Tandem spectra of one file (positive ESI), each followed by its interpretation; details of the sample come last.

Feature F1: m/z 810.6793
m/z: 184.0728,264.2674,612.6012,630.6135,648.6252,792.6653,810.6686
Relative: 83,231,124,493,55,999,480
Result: Composition C48H92NO8+; not identified further. Eluted at 478 s.

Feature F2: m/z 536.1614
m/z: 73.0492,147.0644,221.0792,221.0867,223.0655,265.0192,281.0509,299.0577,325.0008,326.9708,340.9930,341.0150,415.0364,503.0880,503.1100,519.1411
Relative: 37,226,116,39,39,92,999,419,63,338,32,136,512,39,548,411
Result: Likely siloxane background ion. Estimated probability 0.95. Eluted at 418 s.

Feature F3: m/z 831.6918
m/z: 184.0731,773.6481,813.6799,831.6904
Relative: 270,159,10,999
annotation: C5H15NO4P+,-,-,C47H96N2O7P+ (precursor)
Result: Ion C47H96N2O7P+, likely [M+H]+ of C47H95N2O7P; structure open. This scan alone may not settle the call. Estimated probability 0.73. Eluted at 450 s.

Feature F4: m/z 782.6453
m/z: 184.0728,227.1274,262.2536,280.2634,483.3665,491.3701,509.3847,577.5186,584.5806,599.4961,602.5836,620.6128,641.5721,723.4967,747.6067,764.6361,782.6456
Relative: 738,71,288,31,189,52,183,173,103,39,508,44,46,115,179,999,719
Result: Precursor loses H2O to 764.6361, C6H12O6 to 602.5836. No confident formula. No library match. Eluted at 455 s.

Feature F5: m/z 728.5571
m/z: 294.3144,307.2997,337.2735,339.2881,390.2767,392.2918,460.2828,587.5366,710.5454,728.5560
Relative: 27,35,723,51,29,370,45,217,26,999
annotation: -,C21H39O+,C21H37O3+,C21H39O3+,C20H41NO4P+,C20H43NO4P+,C23H43NO6P+,C39H71O3+,-,C41H79NO7P+ (precursor)
Result: Tentatively the lipid PE O-36:3 (C41H78NO7P, [M+H]+). Estimated probability 0.52. Eluted at 439 s.

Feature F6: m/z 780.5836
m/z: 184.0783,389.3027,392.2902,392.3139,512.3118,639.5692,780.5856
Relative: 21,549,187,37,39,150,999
annotation: -,C25H41O3+,C20H43NO4P+,-,C27H47NO6P+,C43H75O3+,C45H83NO7P+ (precursor)
Result: Tentatively the lipid PE O-40:5 (C45H82NO7P, [M+H]+). Estimated probability 0.52. Eluted at 462 s.

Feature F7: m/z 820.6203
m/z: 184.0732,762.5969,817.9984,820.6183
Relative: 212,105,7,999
annotation: C5H15NO4P+,C46H83O6P+•,-,C48H87NO7P+ (precursor)
Result: Ion C48H87NO7P+, likely [M+H]+ of C48H86NO7P; structure open. Likely class: Glycerophospholipids. Estimated probability 0.83. Eluted at 430 s.

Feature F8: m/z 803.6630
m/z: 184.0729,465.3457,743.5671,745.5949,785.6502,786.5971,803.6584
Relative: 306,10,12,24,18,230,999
annotation: C5H15NO4P+,-,-,-,C45H90N2O6P+ (loss of H2O),-,C45H92N2O7P+ (precursor)
Result: Ion C45H92N2O7P+, likely [M+H]+ of C45H91N2O7P; structure open. Estimated probability 0.75. Eluted at 417 s.

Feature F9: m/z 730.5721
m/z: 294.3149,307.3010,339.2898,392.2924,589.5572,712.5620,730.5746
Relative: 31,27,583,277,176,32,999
annotation: C20H40N+,C21H39O+,C21H39O3+,-,C39H73O3+,C41H79NO6P+ (loss of H2O),C41H81NO7P+ (precursor)
Result: Tentatively the lipid PE O-36:2 (C41H80NO7P, [M+H]+). Estimated probability 0.55. Eluted at 465 s.

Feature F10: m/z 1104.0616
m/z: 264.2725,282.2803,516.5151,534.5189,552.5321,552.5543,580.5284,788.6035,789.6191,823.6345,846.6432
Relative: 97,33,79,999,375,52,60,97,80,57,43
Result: Tentative composition C70H139N2O6+. Some main peaks are unassigned, so the spectrum may be mixed. Eluted at 435 s.

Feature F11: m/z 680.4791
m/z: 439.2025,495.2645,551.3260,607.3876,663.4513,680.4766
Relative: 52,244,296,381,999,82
annotation: C26H32O4P+,C30H40O4P+,C34H48O4P+,C38H56O4P+ (loss of C4H11N),C42H64O4P+ (loss of NH3),C42H67NO4P+ (precursor)
Result: Likely Tris(2,4-di-tert-butylphenyl)phosphate, CC(C)(C)c1ccc(OP(=O)(Oc2ccc(C(C)(C)C)cc2C(C)(C)C)Oc2ccc(C(C)(C)C)cc2C(C)(C)C)c(C(C)(C)C)c1 or a close isomer (C42H63O4P, [M+NH4]+). Likely class: Organic phosphoric acids and derivatives. Estimated probability 0.78. Eluted at 459 s.
Candidates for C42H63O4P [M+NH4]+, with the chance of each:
  39% Tris(2,4-di-tert-butylphenyl)phosphate, CC(C)(C)c1ccc(OP(=O)(Oc2ccc(C(C)(C)C)cc2C(C)(C)C)Oc2ccc(C(C)(C)C)cc2C(C)(C)C)c(C(C)(C)C)c1
  4% tris(3,5-ditert-butylphenyl) phosphate, CC(C)(C)c1cc(OP(=O)(Oc2cc(C(C)(C)C)cc(C(C)(C)C)c2)Oc2cc(C(C)(C)C)cc(C(C)(C)C)c2)cc(C(C)(C)C)c1
  57% not listed

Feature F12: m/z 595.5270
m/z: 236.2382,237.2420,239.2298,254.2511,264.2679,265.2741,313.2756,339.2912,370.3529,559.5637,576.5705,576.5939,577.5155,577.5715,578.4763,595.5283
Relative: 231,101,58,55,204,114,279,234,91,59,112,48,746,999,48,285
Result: Composition C37H71O5+; not identified further. This scan alone may not settle the call. Some main peaks are unassigned, so the spectrum may be mixed. Eluted at 482 s.

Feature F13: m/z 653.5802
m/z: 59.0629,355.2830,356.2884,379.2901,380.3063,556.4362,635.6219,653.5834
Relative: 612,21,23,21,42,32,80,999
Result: Tentative composition C39H77N2O5+. Another ion of the same compound would help confirm this. Eluted at 483 s.

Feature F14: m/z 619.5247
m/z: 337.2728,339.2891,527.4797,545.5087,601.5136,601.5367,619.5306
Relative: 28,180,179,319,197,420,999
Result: Tentative composition C39H71O5+. Eluted at 464 s.

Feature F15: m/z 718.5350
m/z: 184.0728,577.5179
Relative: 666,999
annotation: C5H15NO4P+,C37H69O4+
Result: Tentative composition C39H77NO8P+. Likely class: Glycerophospholipids. Estimated probability 0.81. Eluted at 411 s.

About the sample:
Source: Homo sapiens
Clinical group: control
Material: plasma
Project: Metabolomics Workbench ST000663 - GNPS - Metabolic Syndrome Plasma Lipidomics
